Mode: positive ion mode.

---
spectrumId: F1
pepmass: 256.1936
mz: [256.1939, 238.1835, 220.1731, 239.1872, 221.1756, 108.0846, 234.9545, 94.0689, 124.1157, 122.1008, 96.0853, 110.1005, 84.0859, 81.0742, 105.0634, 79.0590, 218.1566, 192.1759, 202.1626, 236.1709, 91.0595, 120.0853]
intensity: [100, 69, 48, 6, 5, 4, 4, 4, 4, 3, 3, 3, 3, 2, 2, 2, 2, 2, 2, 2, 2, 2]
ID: Mass differences fit H2O to 238.1835, 2 H2O to 220.1731. Ion formula C14H26NO3+; adduct and structure open. A better scan would help confirm this. RT 3.0 min.

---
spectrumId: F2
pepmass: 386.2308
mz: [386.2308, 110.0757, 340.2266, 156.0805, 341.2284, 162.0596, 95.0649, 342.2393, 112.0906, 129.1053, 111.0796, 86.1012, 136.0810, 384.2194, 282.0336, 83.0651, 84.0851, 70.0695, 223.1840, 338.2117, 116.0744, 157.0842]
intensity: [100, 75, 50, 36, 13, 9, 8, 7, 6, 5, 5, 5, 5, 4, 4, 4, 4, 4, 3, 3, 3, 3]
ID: Mass differences fit CH2O2 to 340.2266. Tentative composition C18H32N3O6+. A better scan would help confirm this. RT 2.8 min.

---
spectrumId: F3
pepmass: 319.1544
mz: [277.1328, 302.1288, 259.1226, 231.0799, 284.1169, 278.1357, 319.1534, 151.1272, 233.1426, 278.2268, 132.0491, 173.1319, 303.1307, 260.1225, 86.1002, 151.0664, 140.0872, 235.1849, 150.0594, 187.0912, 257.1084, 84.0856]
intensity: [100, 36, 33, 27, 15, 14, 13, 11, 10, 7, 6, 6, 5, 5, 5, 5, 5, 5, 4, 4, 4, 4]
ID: Mass differences fit NH3 to 302.1288, H2O + NH3 to 284.1169. Tentative composition C14H19N6O3+. A better scan would help confirm this. RT 2.8 min.

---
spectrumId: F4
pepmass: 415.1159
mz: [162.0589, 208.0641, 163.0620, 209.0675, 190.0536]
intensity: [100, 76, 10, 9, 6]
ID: Ion formula C20H19N2O8+; adduct and structure open. Much of the strong signal is not assigned to this ion. RT 2.7 min.

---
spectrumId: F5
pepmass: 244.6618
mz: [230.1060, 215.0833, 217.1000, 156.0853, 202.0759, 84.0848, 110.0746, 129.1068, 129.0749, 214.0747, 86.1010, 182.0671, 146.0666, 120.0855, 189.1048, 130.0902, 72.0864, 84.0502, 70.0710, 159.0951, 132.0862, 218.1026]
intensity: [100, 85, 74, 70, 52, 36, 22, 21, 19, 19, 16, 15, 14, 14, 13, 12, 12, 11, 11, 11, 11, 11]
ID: Formula: undetermined. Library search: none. RT 2.5 min.

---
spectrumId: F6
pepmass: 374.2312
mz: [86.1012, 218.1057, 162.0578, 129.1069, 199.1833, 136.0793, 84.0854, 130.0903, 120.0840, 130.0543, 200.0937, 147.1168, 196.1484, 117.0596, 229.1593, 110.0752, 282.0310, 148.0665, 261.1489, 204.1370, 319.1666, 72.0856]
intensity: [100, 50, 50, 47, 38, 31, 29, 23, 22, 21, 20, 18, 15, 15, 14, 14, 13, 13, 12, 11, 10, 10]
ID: Tentative composition C17H32N3O6+. Much of the strong signal is not assigned to this ion. RT 2.8 min.

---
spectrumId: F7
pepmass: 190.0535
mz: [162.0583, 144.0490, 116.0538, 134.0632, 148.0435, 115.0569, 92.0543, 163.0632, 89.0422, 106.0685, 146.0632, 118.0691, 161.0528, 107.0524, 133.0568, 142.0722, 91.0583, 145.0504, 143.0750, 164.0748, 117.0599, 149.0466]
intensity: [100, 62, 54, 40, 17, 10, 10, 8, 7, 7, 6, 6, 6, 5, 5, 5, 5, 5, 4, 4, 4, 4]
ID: Reads as metal adduct ion. RT 2.7 min.

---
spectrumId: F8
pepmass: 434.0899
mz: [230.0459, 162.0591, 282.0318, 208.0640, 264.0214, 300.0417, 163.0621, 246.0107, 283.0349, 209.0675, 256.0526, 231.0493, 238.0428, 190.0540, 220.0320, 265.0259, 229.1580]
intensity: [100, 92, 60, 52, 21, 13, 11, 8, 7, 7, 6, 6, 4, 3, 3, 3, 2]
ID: Ranked ion formulas (unconfirmed): C15H20N3O10S+ (score 0.15, explains 96%). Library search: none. RT 2.6 min.

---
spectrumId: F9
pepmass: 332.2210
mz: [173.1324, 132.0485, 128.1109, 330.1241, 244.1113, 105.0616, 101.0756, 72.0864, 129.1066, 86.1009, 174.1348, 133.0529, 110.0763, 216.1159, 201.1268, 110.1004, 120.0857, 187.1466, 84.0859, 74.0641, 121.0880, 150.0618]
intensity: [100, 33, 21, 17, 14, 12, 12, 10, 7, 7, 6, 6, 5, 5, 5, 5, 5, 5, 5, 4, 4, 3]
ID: Ion C15H30N3O5+, likely [M+H]+ of C15H29N3O5; structure open. Much of the strong signal is not assigned to this ion. RT 2.9 min.

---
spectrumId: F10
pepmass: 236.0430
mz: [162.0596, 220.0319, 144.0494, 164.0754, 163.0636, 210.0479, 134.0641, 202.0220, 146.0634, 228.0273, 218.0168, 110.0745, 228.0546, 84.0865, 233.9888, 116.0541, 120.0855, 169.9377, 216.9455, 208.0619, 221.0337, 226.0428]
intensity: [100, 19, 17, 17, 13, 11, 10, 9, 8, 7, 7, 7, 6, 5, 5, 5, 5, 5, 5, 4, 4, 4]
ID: Ranked ion formulas (unconfirmed): C8H14NO3S2+ (score 0.15, explains 45%). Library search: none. RT 2.6 min.

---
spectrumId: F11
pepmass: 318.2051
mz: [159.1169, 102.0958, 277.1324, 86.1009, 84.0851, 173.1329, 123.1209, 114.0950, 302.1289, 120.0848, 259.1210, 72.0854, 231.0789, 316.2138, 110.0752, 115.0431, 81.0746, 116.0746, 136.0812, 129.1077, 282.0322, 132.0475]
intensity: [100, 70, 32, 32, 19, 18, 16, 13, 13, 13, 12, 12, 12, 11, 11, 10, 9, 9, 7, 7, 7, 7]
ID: Tentative composition C14H28N3O5+. A better scan would help confirm this. Much of the strong signal is not assigned to this ion. RT 3.0 min.

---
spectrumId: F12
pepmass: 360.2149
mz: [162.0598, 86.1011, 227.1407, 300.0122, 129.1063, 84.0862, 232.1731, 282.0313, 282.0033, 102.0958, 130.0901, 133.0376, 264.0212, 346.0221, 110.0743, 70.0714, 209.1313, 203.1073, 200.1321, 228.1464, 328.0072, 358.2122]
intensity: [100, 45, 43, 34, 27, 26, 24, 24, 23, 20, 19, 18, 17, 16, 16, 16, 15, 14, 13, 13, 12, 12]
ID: Tentative composition C16H30N3O6+. A better scan would help confirm this. Much of the strong signal is not assigned to this ion. RT 2.6 min.

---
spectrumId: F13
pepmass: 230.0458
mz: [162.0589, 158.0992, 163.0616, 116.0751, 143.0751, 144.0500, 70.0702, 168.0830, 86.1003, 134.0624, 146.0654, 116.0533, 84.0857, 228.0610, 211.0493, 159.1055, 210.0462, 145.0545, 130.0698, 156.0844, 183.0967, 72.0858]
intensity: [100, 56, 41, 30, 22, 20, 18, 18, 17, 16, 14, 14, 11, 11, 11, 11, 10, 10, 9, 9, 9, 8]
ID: Tentative composition C7H13NNaO4S+. Another ion of the same compound would help confirm this. RT 2.7 min.

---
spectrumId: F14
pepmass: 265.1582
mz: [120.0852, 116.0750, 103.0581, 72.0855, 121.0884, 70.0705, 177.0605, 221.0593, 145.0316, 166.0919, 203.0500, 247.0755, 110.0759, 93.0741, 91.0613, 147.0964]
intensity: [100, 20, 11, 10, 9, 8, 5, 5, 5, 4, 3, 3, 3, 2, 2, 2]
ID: Ion C14H21N2O3+, likely [M+H]+ of C14H20N2O3; structure open. Much of the strong signal is not assigned to this ion. RT 2.9 min.

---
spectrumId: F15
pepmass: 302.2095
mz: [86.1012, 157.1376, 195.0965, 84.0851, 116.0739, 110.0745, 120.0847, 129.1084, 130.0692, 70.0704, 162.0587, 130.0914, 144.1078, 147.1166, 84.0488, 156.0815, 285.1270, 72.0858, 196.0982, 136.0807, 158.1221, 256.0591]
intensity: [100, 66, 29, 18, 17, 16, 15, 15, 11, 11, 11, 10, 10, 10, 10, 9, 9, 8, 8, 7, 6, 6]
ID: Tentative composition C14H28N3O4+. A better scan would help confirm this. Much of the strong signal is not assigned to this ion. RT 2.9 min.

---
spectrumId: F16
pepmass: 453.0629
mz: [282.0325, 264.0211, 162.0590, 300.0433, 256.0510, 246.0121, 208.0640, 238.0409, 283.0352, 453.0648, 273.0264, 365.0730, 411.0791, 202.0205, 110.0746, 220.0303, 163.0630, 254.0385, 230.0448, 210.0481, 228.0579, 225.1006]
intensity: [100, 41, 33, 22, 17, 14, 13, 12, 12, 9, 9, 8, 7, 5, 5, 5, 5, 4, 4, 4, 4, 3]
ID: Ranked ion formulas (unconfirmed): C18H17N2O10S+ (score 0.21, explains 93%). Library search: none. RT 2.7 min.

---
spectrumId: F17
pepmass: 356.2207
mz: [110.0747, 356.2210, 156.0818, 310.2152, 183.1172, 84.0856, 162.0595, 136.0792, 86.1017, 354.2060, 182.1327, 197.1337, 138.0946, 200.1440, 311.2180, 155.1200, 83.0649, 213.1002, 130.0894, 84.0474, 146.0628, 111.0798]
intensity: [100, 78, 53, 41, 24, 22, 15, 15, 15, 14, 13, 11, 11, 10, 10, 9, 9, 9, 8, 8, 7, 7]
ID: Mass differences fit CH2O2 to 310.2152. Ion formula C17H30N3O5+; adduct and structure open. A better scan would help confirm this. RT 2.9 min.

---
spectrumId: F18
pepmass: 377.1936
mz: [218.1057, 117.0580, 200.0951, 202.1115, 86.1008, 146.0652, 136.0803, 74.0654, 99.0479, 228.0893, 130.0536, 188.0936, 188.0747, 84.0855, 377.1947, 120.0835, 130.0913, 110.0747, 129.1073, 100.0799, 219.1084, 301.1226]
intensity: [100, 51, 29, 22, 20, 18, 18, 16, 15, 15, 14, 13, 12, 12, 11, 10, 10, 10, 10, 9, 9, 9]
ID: Ion formula C16H29N2O8+; adduct and structure open. A better scan would help confirm this. RT 3.0 min.

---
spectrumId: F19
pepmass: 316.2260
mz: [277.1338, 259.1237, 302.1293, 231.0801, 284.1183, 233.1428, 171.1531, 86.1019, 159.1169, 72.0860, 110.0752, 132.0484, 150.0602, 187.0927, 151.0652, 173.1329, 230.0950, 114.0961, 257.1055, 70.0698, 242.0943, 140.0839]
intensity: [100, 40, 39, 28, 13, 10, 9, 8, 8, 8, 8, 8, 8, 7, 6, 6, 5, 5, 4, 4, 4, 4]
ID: Tentative composition C15H30N3O4+. A better scan would help confirm this. Much of the strong signal is not assigned to this ion. RT 2.9 min.

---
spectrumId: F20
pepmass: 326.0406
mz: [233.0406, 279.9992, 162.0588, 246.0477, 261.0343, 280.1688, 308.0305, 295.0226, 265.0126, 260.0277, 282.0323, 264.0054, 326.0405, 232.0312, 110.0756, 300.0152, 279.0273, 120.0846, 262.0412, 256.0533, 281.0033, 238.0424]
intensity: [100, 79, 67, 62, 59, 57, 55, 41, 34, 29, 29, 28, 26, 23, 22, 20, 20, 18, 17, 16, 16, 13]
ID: Mass differences fit H2O to 308.0305, C2H6O to 279.9992. Likely Urothion, CSc1c(C(O)CO)sc2nc3nc(N)[nH]c(=O)c3nc12 (C11H11N5O3S2, [M+H]+). RT 2.8 min.

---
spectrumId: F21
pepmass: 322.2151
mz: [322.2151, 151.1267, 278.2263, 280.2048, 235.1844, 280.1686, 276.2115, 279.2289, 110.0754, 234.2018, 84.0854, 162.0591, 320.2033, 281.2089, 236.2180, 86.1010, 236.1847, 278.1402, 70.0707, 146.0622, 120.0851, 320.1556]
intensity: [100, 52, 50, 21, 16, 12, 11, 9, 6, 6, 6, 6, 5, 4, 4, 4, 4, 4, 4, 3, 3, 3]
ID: Mass differences fit C2H2O to 280.2048, C3H6 to 280.1686, CO2 to 278.2263. Formula: undetermined. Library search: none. RT 2.8 min.

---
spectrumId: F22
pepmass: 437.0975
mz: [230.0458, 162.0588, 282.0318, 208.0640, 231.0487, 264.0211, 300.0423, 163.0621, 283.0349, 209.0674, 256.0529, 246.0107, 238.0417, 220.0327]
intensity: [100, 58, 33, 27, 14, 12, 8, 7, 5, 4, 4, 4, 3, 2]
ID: Tentative composition C20H18N2NaO8+. RT 2.7 min.

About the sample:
Sample origin: Mus musculus
Acquired on: impact
This injection: time: day 24 post-infection; material: feces; health: Chagas disease (infected); treatment: Trypanosoma cruzi infection (CL+Luc); infection phase: post; latitude and longitude as deposited: 32.84 N, 117.26 W; method: LC-MS C18 positive ESI, maXis Impact; extract: 50% methanol
Accession: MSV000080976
